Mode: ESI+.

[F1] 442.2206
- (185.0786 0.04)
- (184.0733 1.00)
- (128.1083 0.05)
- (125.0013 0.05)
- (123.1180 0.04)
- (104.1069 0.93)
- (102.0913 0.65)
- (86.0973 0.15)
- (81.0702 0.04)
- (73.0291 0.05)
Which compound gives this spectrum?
Tentatively the lipid LPC 10:1;O2 (C18H36NO9P, [M+H]+). (p = 0.58). tR 2.6 min.
Annotated peaks: 73.0291 C3H5O2+ | 86.0973 C5H12N+ | 102.0913 C5H12NO+ | 104.1069 C5H14NO+ | 184.0733 C5H15NO4P+

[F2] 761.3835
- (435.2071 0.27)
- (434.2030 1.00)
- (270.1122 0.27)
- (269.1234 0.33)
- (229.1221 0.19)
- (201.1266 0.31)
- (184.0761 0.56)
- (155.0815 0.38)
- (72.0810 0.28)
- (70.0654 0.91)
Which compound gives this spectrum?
Low-mass fragments fit 72.0810 C4H10N+, 70.0654 C4H8N+. Commonly read as 70.0654 (proline immonium), though other structures fit. Formula: undetermined. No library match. tR 2.6 min.

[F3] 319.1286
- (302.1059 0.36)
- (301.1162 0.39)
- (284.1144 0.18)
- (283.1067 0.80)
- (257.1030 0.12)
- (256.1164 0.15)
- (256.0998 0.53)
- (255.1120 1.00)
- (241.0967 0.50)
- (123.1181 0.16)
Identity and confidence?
C16H19N2O5+; most likely C16H18N2O5 as [M+H]+. No structure assigned. (p = 0.87). tR 2.6 min.
Annotated peaks: 241.0967 C14H13N2O2+ loss of C2H6O3 | 255.1120 C15H15N2O2+ loss of CH2O2 + H2O | 283.1067 C16H15N2O3+ loss of 2 H2O | 284.1144 C16H16N2O3+•
Ranked candidates for C16H18N2O5 [M+H]+: C=CC1=C(C)C(=O)NC1=CC1(O)NC(=O)C(CCC(=O)O)=C1C: 0.16 | C=CC1=C(C)C(=O)NC1(O)C=C1NC(=O)C(CCC(=O)O)=C1C: 0.15 | C=CC1=C(C)C(O)(C=C2NC(=O)C(CCC(=O)O)=C2C)NC1=O: 0.12 | C=CC1=C(C)C(=CC2(O)NC(=O)C(CCC(=O)O)=C2C)NC1=O: 0.12 | not listed: 0.45

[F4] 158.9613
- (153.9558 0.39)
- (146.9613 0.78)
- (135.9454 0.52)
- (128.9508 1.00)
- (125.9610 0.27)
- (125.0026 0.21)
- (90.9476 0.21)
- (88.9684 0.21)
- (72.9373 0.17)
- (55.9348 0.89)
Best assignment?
Likely inorganic or metal-containing ion. (p = 0.80). tR 2.7 min.

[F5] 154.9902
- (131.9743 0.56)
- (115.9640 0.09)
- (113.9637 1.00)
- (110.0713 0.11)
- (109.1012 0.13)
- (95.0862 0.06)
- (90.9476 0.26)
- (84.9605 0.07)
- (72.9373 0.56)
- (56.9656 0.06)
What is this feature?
Likely inorganic or metal-containing ion. (p = 0.80). tR 2.7 min.

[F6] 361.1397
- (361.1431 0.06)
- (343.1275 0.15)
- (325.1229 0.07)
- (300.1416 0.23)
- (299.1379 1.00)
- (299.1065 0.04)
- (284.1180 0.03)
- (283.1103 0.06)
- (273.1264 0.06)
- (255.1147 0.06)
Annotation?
C18H21N2O6+; most likely C18H20N2O6 as [M+H]+. No structure assigned. This scan alone may not settle the call. (p = 0.70). tR 2.7 min.
Annotated peaks: 299.1379 C17H19N2O3+ loss of CH2O3 | 343.1275 C18H19N2O5+ loss of H2O | 361.1431 C18H21N2O6+ precursor

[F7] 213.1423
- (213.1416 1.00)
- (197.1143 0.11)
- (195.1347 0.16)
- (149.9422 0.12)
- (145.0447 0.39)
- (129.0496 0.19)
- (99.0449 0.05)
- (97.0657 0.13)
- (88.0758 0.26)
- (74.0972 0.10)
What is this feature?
Low-mass fragments fit 74.0972 C4H12N+. Formula: undetermined. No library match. tR 2.7 min.

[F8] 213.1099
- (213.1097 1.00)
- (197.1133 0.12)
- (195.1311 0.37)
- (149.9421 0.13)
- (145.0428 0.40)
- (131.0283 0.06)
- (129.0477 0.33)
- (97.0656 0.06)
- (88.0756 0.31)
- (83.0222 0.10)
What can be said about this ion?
Ion formula probably C9H18NaO4+. Another ion of the same compound would help confirm this. tR 2.7 min.

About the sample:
Source: Homo sapiens
Mass spectrometer: Q Exactive
Study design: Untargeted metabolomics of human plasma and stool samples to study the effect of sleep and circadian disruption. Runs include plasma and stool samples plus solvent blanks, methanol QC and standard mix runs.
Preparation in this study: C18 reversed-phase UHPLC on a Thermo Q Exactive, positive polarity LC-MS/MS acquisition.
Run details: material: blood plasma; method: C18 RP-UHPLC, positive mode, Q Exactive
Study: ONR HumanStudy
Accession: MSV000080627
